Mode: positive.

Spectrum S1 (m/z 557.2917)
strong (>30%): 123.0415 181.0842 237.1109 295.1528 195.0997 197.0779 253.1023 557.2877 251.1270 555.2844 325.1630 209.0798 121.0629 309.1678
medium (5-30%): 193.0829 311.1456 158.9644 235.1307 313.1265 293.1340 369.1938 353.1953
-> Ranked ion formulas (unconfirmed): C26H46NaO11+ 0.08. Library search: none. tR 11.2 min.

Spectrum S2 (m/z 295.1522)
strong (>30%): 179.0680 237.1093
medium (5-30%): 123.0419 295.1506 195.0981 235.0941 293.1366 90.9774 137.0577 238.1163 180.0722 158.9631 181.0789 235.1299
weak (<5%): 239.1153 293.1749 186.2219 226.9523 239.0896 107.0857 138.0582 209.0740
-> Ion formula probably C14H24NaO5+. tR 11.2 min.
Annotated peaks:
  235.0941 C11H16NaO4+ loss of C3H8O
Candidates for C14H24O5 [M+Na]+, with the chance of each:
  0.16 1,2-bis[(4S)-2,2-dimethyl-1,3-dioxolan-4-yl]but-3-en-2-ol, C=CC(O)(CC1COC(C)(C)O1)C1COC(C)(C)O1
  0.84 other

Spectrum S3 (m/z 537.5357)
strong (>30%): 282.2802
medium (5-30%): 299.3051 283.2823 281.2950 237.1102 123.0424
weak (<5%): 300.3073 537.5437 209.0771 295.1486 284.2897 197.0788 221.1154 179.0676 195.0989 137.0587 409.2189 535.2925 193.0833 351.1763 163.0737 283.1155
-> Likely formula C34H68N2O2 ([M+H]+, ion C34H69N2O2+). A better scan would help confirm this. tR 11.3 min.
Annotated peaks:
  281.2950 C18H37N2+
  282.2802 C18H36NO+
  299.3051 C18H39N2O+
Candidates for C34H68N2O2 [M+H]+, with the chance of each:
  0.16 N-[2-(hexadecanoylamino)ethyl]hexadecanamide, CCCCCCCCCCCCCCCC(=O)NCCNC(=O)CCCCCCCCCCCCCCC
  0.03 2-hexyl-N-[2-(2-hexyldecanoylamino)ethyl]decanamide, CCCCCCCCC(CCCCCC)C(=O)NCCNC(=O)C(CCCCCC)CCCCCCCC
  0.81 other

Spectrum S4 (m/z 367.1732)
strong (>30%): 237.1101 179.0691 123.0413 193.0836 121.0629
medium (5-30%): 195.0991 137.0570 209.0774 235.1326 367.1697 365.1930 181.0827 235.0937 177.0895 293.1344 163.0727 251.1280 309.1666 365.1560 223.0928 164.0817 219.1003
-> Likely formula C17H28O7 ([M+Na]+, ion C17H28NaO7+). A better scan would help confirm this. tR 11.5 min.
Annotated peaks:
  121.0629 C6H10NaO+
  163.0727 C8H12NaO2+
  177.0895 C9H14NaO2+ loss of C8H14O5
  219.1003 C11H16NaO3+ loss of C6H12O4
  235.0937 C11H16NaO4+ loss of C6H12O3
  251.1280 C14H19O4+ loss of C3H9NaO3
  309.1666 C15H26NaO5+ loss of C2H2O2
  367.1697 precursor

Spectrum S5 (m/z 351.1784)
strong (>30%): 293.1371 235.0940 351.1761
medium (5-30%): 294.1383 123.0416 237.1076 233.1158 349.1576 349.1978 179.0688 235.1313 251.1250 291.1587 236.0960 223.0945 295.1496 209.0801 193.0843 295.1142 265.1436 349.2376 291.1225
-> Likely formula C17H28O6 ([M+Na]+, ion C17H28NaO6+). tR 11.5 min.
Annotated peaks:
  235.0940 C11H16NaO4+ loss of C6H12O2
  251.1250 C12H20NaO4+ loss of C5H8O2
  265.1436 C15H21O4+ loss of C2H7NaO2
  291.1225 C14H20NaO5+ loss of C3H8O
  295.1142 C13H20NaO6+ loss of C4H8
  351.1761 precursor

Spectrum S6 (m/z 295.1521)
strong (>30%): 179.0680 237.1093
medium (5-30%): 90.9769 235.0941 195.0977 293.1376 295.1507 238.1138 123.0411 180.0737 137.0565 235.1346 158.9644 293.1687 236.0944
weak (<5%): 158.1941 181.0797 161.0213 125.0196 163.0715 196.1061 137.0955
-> Ion formula probably C14H24NaO5+. tR 11.7 min.
Annotated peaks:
  235.0941 C11H16NaO4+ loss of C3H8O
Candidates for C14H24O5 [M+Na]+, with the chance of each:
  0.16 1,2-bis[(4S)-2,2-dimethyl-1,3-dioxolan-4-yl]but-3-en-2-ol, C=CC(O)(CC1COC(C)(C)O1)C1COC(C)(C)O1
  0.84 other

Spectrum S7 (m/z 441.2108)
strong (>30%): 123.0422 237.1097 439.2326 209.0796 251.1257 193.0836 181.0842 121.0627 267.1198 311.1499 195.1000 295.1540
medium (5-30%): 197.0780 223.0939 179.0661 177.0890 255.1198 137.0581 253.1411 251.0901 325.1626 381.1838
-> Likely formula C20H34O9 ([M+Na]+, ion C20H34NaO9+). A better scan would help confirm this. tR 11.8 min.
Annotated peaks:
  121.0627 C6H10NaO+
  177.0890 C9H14NaO2+
  251.0901 C11H16NaO5+ loss of C9H18O4
  251.1257 C12H20NaO4+ loss of C8H14O5
  253.1411 C12H22NaO4+ loss of C8H12O5
  255.1198 C11H20NaO5+ loss of C9H14O4
  267.1198 C12H20NaO5+ loss of C8H14O4
  311.1499 C16H23O6+ loss of C4H11NaO3

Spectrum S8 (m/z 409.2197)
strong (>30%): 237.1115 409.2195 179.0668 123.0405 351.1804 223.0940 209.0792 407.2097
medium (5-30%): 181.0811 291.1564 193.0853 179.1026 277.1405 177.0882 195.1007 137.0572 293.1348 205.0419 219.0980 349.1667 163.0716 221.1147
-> Ion formula probably C20H34NaO7+. A better scan would help confirm this. tR 11.9 min.
Annotated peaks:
  177.0882 C9H14NaO2+
  219.0980 C11H16NaO3+ loss of C9H18O4
  221.1147 C11H18NaO3+ loss of C9H16O4
  277.1405 C14H22NaO4+ loss of C6H12O3
  291.1564 C15H24NaO4+ loss of C5H10O3
  409.2195 precursor

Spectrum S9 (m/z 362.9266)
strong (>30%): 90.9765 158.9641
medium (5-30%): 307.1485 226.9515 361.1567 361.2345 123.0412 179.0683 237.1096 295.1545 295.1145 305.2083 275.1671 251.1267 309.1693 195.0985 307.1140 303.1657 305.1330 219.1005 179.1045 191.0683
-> Likely inorganic or metal-containing ion. A better scan would help confirm this. tR 11.9 min.

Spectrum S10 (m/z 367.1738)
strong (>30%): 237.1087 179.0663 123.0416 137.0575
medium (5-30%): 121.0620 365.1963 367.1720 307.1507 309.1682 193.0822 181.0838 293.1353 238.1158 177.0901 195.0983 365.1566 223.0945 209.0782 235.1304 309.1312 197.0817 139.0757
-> Likely formula C17H28O7 ([M+Na]+, ion C17H28NaO7+). A better scan would help confirm this. tR 12.0 min.
Annotated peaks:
  121.0620 C6H10NaO+
  139.0757 C8H11O2+
  307.1507 C15H24NaO5+ loss of C2H4O2
  367.1720 precursor

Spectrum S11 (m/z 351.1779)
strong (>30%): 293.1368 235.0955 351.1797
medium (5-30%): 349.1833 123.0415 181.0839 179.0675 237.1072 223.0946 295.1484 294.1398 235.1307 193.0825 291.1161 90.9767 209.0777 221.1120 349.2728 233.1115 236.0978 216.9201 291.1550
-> Likely formula C17H28O6 ([M+Na]+, ion C17H28NaO6+). tR 12.0 min.
Annotated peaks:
  235.0955 C11H16NaO4+ loss of C6H12O2
  291.1550 C15H24NaO4+ loss of C2H4O2
  351.1797 precursor

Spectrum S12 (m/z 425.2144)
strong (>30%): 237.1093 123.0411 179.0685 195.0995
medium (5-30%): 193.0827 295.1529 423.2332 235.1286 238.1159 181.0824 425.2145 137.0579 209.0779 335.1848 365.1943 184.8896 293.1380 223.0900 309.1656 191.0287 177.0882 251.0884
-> Likely formula C20H34O8 ([M+Na]+, ion C20H34NaO8+). tR 12.1 min.
Annotated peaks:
  177.0882 C9H14NaO2+
  251.0884 C11H16NaO5+ loss of C9H18O3
  309.1656 C15H26NaO5+ loss of C5H8O3
  365.1943 C18H30NaO6+ loss of C2H4O2
  425.2145 precursor

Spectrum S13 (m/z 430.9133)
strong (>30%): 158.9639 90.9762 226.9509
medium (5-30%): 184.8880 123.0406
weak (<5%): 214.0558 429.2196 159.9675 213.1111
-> Likely inorganic or metal-containing ion. tR 12.2 min.

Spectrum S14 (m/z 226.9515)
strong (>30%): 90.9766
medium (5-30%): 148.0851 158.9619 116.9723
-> Reads as salt cluster ion (C3H3O6Na4+). A better scan would help confirm this. tR 12.2 min.

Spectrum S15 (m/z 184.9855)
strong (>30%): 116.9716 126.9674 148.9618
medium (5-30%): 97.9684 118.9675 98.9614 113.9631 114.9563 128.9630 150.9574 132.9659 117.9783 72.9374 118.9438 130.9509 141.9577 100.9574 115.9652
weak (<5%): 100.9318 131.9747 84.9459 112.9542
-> Likely inorganic or metal-containing ion. tR 12.2 min.

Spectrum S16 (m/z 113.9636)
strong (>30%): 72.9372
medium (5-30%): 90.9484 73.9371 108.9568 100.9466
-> Reads as iron adduct ion (FeC2H4NO+). tR 12.3 min.

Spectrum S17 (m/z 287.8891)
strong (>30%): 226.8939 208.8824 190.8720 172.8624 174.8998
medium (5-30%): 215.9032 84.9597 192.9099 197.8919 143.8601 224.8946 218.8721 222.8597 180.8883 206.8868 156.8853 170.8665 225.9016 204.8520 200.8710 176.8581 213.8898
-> Likely inorganic or metal-containing ion. tR 12.3 min.

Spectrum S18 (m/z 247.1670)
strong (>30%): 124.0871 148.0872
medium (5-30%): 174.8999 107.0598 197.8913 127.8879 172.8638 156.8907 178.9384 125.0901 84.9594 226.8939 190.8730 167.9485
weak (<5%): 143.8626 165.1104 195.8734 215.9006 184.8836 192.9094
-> The ion is C12H19N6+. A better scan would help confirm this. tR 12.3 min.
Annotated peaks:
  107.0598 C6H7N2+ loss of C6H12N4
  124.0871 C6H10N3+ loss of C6H9N3
  148.0872 C8H10N3+ loss of C4H9N3

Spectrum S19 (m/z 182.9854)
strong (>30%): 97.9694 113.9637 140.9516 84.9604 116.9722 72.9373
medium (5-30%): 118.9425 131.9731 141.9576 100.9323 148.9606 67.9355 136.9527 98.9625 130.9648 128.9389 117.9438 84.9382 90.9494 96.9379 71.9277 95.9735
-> Likely inorganic or metal-containing ion. tR 12.4 min.

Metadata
Acquired on: maXis
Sample: run type: blank; method: C18 UHPLC, Bruker maXis QTOF, positive mode
Project: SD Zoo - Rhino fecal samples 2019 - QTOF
Keywords: rhino, transition, fecal metabolome
